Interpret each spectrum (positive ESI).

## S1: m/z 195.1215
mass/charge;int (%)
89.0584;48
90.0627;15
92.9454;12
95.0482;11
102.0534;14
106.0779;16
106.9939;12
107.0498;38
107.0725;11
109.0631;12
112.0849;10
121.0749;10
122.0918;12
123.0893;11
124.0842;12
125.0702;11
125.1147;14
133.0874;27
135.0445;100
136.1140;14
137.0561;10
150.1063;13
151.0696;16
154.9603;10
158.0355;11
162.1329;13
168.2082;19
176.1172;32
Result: Unassigned. Eluted at 154 s.

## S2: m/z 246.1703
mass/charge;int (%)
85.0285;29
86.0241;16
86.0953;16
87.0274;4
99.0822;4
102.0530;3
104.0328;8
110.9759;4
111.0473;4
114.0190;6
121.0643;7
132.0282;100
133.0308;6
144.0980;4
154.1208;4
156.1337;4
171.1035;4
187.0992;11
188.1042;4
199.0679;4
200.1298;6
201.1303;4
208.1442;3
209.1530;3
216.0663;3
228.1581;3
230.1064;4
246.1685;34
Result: Best ion formula, uncertain: C12H24NO4+. (p = 0.80). Eluted at 163 s.
Assigned peaks: 85.0285 C4H5O2+; 86.0241 C3H4NO2+; 114.0190 C4H4NO3+; 121.0643 C8H9O+; 132.0282 C4H6NO4+; 246.1685 C12H24NO4+ (precursor)

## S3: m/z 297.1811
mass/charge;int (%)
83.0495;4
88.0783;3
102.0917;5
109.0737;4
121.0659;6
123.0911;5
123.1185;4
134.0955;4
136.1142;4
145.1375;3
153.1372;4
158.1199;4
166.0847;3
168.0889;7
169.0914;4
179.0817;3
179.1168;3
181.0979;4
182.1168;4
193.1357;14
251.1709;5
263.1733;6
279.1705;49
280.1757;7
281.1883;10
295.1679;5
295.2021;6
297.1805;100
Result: Likely formula C15H24N2O4 ([M+H]+, ion C15H25N2O4+). (p = 0.79). Eluted at 167 s.
Assigned peaks: 83.0495 C5H7O+; 102.0917 C5H12NO+; 123.0911 C7H11N2+; 134.0955 C9H12N+; 168.0889 C8H12N2O2+•; 179.0817 C9H11N2O2+; 181.0979 C9H13N2O2+; 182.1168 C10H16NO2+; 279.1705 C15H23N2O3+ loss of H2O; 297.1805 C15H25N2O4+ (precursor)
Ranked candidates for C15H24N2O4 [M+H]+: CC1CCC2C(C)C(=O)N(N)C3OC4(C)CCC1C23OO4: 0.32; other: 0.68

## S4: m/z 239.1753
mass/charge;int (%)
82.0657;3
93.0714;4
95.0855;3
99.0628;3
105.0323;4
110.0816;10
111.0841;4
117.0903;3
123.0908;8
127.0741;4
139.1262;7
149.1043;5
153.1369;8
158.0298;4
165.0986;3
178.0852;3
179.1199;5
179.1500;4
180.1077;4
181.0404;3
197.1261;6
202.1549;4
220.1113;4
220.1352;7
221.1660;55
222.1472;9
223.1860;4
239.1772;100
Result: Fragments with one fitting formula: 95.0855 C7H11+. Eluted at 171 s.

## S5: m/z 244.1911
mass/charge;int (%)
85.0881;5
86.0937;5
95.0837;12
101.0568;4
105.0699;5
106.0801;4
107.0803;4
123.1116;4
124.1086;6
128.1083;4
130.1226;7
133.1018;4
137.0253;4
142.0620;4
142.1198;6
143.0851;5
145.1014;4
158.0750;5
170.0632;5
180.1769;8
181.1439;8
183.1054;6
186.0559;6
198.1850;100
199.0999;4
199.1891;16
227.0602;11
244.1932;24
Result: Likely formula C13H25NO3 ([M+H]+, ion C13H26NO3+). Class: Carboxylic acids and derivatives. (p = 0.79). Eluted at 180 s.
Assigned peaks: 105.0699 C8H9+; 130.1226 C7H16NO+; 133.1018 C10H13+; 198.1850 C12H24NO+ loss of CH2O2; 244.1932 C13H26NO3+ (precursor)
Ranked candidates for C13H25NO3 [M+H]+: 4-hydroxy-1-octylpyrrolidine-2-carboxylic acid, CCCCCCCCN1CC(O)CC1C(=O)O: 0.14; other: 0.86

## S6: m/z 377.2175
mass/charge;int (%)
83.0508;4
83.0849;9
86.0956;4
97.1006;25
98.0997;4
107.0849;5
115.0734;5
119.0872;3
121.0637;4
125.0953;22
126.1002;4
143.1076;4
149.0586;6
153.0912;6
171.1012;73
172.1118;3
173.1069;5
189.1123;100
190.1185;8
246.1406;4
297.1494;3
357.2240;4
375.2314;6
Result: Composition C18H33O8+; not identified further. This scan alone may not settle the call. (p = 0.91). Eluted at 182 s.
Assigned peaks: 83.0849 C6H11+; 97.1006 C7H13+; 107.0849 C8H11+; 125.0953 C8H13O+; 143.1076 C8H15O2+; 153.0912 C9H13O2+; 171.1012 C9H15O3+; 189.1123 C9H17O4+

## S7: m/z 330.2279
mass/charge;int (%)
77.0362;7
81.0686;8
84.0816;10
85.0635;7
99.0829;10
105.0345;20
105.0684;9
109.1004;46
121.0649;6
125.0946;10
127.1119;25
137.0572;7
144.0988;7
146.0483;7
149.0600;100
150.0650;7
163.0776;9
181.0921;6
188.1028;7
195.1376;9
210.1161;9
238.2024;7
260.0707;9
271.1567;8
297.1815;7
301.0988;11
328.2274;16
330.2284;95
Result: Likely formula C17H31NO5 ([M+H]+, ion C17H32NO5+). (p = 0.78). Eluted at 186 s.
Assigned peaks: 84.0816 C5H10N+; 109.1004 C8H13+; 121.0649 C8H9O+; 127.1119 C8H15O+; 149.0600 C9H9O2+; 195.1376 C12H19O2+; 330.2284 C17H32NO5+ (precursor)

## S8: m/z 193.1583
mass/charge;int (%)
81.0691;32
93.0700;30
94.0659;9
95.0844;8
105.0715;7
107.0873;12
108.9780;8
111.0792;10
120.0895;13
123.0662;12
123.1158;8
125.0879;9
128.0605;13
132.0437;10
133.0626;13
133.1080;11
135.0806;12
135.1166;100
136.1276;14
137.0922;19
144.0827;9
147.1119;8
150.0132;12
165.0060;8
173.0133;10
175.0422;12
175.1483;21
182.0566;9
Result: Best ion formula, uncertain: C13H21O+. (p = 0.84). Eluted at 208 s.
Assigned peaks: 81.0691 C6H9+; 93.0700 C7H9+; 135.0806 C9H11O+ loss of C4H10; 135.1166 C10H15+ loss of C3H6O; 175.1483 C13H19+ loss of H2O
Ranked candidates for C13H20O [M+H]+: Ionone, CC(=O)C=CC1C(C)=CCCC1(C)C: 0.25; beta-ionone, CC(=O)C=CC1=C(C)CCCC1(C)C: 0.12; gamma-ionone, C=C1CCCC(C)(C)C1C=CC(C)=O: 0.06; other: 0.57

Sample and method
Organism: Homo sapiens
Acquired on: maXis
Preparation in this study: Stool extracted with ethanol/methanol, diluted 2x, injected in 50% MeOH. Bruker maXis Impact, C18 reversed-phase UHPLC, positive-mode LC-MS/MS.
Sample metadata: material: stool; treatment: antibiotic use within <1 week; extract: 90% EtOH; clinical group: vaginal birth
Data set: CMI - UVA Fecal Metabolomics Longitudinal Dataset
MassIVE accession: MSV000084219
